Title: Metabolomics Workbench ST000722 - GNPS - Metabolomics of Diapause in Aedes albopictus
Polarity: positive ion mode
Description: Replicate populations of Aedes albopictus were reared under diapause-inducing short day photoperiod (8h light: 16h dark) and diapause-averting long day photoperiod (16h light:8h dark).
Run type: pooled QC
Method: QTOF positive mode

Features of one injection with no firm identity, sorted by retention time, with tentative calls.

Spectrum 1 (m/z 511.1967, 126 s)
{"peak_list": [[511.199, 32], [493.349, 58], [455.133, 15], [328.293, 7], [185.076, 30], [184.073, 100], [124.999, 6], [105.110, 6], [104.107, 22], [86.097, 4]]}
Precursor loses C4H8 to 455.133. Fragments with one fitting formula: 104.107 C5H14NO+. Often a marker: 104.107 (choline); isomers are possible.

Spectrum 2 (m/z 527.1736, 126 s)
{"peak_list": [[527.169, 100, "C23H38KO7P2+ (precursor)"], [510.409, 32], [510.189, 49], [471.107, 9], [454.125, 14, "C23H29KO3P2+•"], [328.205, 79, "C21H28O3+•"], [327.199, 85], [177.112, 14, "C8H17O4+"], [133.086, 28, "C6H13O3+"], [89.060, 17, "C4H9O2+"]]}
Ion formula probably C23H38KO7P2+. Another ion of the same compound would help confirm this. Estimated probability 0.55.

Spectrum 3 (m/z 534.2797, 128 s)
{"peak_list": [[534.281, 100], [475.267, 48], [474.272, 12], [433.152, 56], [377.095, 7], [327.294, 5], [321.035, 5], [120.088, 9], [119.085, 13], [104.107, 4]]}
Fragments with one fitting formula: 119.085 C9H11+, 104.107 C5H14NO+.

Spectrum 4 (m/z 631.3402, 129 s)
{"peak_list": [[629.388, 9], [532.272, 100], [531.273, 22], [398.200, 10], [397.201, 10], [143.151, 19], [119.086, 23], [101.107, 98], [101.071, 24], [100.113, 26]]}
Fragments with one fitting formula: 119.086 C9H11+, 101.107 C5H13N2+, 101.071 C4H9N2O+, 100.113 C6H14N+.

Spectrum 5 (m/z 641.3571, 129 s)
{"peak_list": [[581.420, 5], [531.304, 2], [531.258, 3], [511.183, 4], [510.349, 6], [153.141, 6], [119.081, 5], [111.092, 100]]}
Fragments with one fitting formula: 119.081 C4H11N2O2+, 111.092 C6H11N2+.

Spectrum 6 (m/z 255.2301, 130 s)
{"peak_list": [[255.234, 100, "C16H31O2+ (precursor)"], [237.222, 73, "C16H29O+"], [219.212, 79, "C16H27+"], [163.150, 18], [149.133, 29], [135.116, 46, "C10H15+"], [83.087, 17], [81.070, 17, "C6H9+"], [71.082, 19], [69.069, 21]]}
Ion formula probably C16H31O2+. A better scan would help confirm this. Estimated probability 0.55.

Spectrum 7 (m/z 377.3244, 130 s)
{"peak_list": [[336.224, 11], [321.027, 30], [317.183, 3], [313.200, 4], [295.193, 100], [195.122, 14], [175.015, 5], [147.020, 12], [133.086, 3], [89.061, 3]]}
Ion formula probably C21H45O5+. A better scan would help confirm this.

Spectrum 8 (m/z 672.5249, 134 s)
{"peak_list": [[672.524, 100, "C34H74NO11+ (precursor)"], [655.497, 2, "C34H71O11+"], [613.347, 3], [552.437, 6, "C33H60O6+•"], [459.278, 21, "C20H43O11+"], [296.198, 2], [295.194, 3, "C20H25NO+•"], [177.111, 3], [133.085, 4], [89.059, 2, "C4H9O2+"]]}
Likely formula C34H70O11 ([M+NH4]+, ion C34H74NO11+). Likely class: Organooxygen compounds. Estimated probability 0.86.
Structure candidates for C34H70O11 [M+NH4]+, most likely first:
  CCCCCCCCCCCCCCOCCOCCOCCOCCOCCOCCOCCOCCOCCOCCO (35%)
  CCCCCCCCCCCCC(C)OCCOCCOCCOCCOCCOCCOCCOCCOCCOCCO (in silico) (5%)
  none of these (60%)

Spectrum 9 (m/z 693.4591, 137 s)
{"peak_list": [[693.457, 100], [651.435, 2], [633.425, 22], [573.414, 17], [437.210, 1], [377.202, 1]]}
Ion formula probably C34H70KO11+. Another ion of the same compound would help confirm this.

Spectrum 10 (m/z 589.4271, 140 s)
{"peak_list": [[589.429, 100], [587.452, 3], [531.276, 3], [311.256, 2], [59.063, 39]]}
Ion formula probably C30H62NaO9+. Another ion of the same compound would help confirm this.

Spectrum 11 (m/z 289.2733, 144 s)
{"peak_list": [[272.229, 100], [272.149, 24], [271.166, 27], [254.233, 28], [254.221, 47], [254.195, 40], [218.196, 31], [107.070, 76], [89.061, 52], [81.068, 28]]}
Fragments with one fitting formula: 107.070 C4H11O3+, 89.061 C4H9O2+. Often a marker: 89.061 (polyethylene glycol unit); isomers are possible.

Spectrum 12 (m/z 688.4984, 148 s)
{"peak_list": [[688.496, 100, "C37H70NO10+ (precursor)"], [671.480, 21], [653.462, 60, "C37H65O9+"], [629.323, 28], [628.458, 12, "C35H64O9+•"], [628.290, 8], [483.369, 41, "C28H51O6+"], [415.232, 28, "C21H35O8+"], [397.224, 35], [227.127, 17, "C12H19O4+"]]}
Ion formula probably C37H70NO10+.

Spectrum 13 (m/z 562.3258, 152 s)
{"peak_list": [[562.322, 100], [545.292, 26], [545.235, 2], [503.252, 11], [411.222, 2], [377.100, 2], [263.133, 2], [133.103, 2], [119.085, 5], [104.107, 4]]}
Precursor loses C3H9N to 503.252. Fragments with one fitting formula: 119.085 C9H11+, 104.107 C5H14NO+.

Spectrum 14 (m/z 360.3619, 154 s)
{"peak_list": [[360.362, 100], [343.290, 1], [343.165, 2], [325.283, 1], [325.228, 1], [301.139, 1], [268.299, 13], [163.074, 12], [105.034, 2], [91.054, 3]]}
Cetalkonium, CCCCCCCCCCCCCCCC[N+](C)(C)Cc1ccccc1 or a close isomer (C25H46N, [M]+).

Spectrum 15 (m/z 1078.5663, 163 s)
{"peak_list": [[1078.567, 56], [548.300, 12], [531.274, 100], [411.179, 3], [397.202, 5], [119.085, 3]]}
Ion formula probably C66H80NO12+. Another ion of the same compound would help confirm this. Some main peaks are unassigned, so the spectrum may be mixed.

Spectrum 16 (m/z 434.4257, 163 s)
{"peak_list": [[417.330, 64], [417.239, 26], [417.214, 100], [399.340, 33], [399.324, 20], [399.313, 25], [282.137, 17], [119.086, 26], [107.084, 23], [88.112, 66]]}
Fragments with one fitting formula: 119.086 C9H11+, 88.112 C5H14N+.

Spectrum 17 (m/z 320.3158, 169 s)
{"peak_list": [[320.317, 57, "C18H42NO3+ (precursor)"], [303.290, 74, "C18H39O3+"], [303.210, 2], [239.200, 2], [200.061, 3], [107.071, 100, "C4H11O3+"], [89.061, 34], [71.088, 5], [63.049, 2], [57.072, 3]]}
Tentatively 2-(2-tetradecoxyethoxy)ethanol, CCCCCCCCCCCCCCOCCOCCO or a related isomer (C18H38O3, [M+NH4]+). Estimated probability 0.62.
Structure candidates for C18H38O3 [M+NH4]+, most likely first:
  2-(2-tetradecoxyethoxy)ethanol, CCCCCCCCCCCCCCOCCOCCO (62%)
  none of these (38%)

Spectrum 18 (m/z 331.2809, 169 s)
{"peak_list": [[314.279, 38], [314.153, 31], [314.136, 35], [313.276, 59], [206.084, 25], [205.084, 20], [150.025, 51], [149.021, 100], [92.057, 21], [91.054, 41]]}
Fragments with one fitting formula: 91.054 C7H7+. Often a marker: 91.054 (benzyl or tropylium); isomers are possible.

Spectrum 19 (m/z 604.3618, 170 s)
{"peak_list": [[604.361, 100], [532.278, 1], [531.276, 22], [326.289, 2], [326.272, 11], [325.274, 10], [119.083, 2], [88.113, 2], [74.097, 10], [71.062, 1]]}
Fragments with one fitting formula: 88.113 C5H14N+, 74.097 C4H12N+.

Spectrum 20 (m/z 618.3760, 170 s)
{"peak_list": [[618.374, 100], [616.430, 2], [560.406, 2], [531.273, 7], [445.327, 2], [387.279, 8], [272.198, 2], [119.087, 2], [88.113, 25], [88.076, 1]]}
Fragments with one fitting formula: 88.113 C5H14N+, 88.076 C4H10NO+.

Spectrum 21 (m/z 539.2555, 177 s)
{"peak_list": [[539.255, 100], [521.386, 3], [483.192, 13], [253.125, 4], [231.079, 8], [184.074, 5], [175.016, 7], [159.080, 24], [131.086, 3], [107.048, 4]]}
Precursor loses C4H8 to 483.192. Fragments with one fitting formula: 131.086 C10H11+.

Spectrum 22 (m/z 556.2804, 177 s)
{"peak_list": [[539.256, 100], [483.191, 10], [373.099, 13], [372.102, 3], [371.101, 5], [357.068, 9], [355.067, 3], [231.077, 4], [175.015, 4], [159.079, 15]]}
Precursor loses NH3 to 539.256. Formula candidates: C30H39FN3O6+ 0.15.

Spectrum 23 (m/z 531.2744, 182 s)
{"peak_list": [[531.273, 100, "C33H39O6+ (precursor)"], [411.180, 9, "C24H27O6+"], [397.201, 13, "C24H29O5+"], [307.117, 5, "C16H19O6+"], [263.127, 11, "C15H19O4+"], [243.100, 2], [235.148, 3, "C18H19+"], [135.080, 1], [133.064, 10, "C9H9O+"], [119.085, 50, "C9H11+"]]}
Ion formula probably C33H39O6+. Another ion of the same compound would help confirm this. Estimated probability 0.78.

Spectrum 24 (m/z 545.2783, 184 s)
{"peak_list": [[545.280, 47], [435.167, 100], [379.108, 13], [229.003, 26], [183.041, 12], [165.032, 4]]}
Formula candidates: C32H43NaO4P+ 0.09.

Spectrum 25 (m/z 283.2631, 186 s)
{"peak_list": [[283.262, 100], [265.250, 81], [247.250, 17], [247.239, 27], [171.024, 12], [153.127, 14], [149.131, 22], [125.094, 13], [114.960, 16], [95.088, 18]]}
Likely formula C18H34O2 ([M+H]+, ion C18H35O2+).

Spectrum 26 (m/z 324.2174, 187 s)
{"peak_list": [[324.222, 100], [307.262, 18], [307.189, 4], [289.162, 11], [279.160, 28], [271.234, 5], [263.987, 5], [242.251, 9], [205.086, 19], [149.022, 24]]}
Precursor loses C2H7N to 279.160.

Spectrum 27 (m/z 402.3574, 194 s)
{"peak_list": [[402.359, 100, "C23H48NO4+ (precursor)"], [385.333, 15, "C23H45O4+"], [385.303, 3], [367.322, 20, "C23H43O3+"], [311.293, 3, "C20H39O2+"], [283.266, 4], [269.245, 15], [174.148, 10, "C9H20NO2+"], [156.135, 4], [129.056, 4]]}
Ion formula probably C23H48NO4+. Estimated probability 0.79.

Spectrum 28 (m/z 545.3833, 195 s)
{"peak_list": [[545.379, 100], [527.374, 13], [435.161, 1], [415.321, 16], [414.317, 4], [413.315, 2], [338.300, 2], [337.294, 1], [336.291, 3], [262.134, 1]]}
Precursor loses H2O to 527.374. Formula candidates: C34H49N4O2+ 0.11.

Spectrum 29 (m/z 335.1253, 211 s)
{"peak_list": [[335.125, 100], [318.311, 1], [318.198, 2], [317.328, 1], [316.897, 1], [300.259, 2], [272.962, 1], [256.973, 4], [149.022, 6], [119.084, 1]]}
Ion formula probably C19H20NaO4+.

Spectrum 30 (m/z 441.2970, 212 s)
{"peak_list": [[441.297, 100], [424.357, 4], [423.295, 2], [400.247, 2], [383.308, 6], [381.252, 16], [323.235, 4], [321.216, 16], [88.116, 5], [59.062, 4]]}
The ion is C26H42NaO4+. Another ion of the same compound would help confirm this.

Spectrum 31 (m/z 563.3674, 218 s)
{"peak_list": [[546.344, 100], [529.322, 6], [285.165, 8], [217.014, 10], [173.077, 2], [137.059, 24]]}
Formula candidates: C28H53N4NaO4P+ 0.56; C31H51N2O7+ 0.43. Top candidate: [M+Na]+ of C28H53N4O4P. Under C28H53N4NaO4P+: fragment formulas: 546.344 C28H50N3NaO4P+, 285.165 C22H21+.

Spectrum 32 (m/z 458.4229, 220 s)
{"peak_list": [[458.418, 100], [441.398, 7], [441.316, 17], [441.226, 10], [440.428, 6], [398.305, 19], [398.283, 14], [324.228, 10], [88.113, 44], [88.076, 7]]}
Precursor loses NH3 to 441.398. Fragments with one fitting formula: 88.113 C5H14N+, 88.076 C4H10NO+.

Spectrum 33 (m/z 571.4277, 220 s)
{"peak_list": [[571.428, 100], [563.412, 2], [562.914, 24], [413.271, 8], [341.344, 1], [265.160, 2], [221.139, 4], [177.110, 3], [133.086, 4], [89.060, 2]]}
Fragments with one fitting formula: 89.060 C4H9O2+.

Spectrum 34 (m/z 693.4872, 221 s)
{"peak_list": [[693.487, 100, "C48H61N4+ (precursor)"], [678.458, 3], [520.370, 19, "C36H46N3+"], [415.271, 5], [414.268, 6], [413.270, 3], [387.282, 12, "C27H35N2+"], [347.248, 80, "C24H31N2+"], [302.145, 2], [174.127, 38, "C12H16N+"]]}
Ion formula probably C48H61N4+. Estimated probability 0.71.
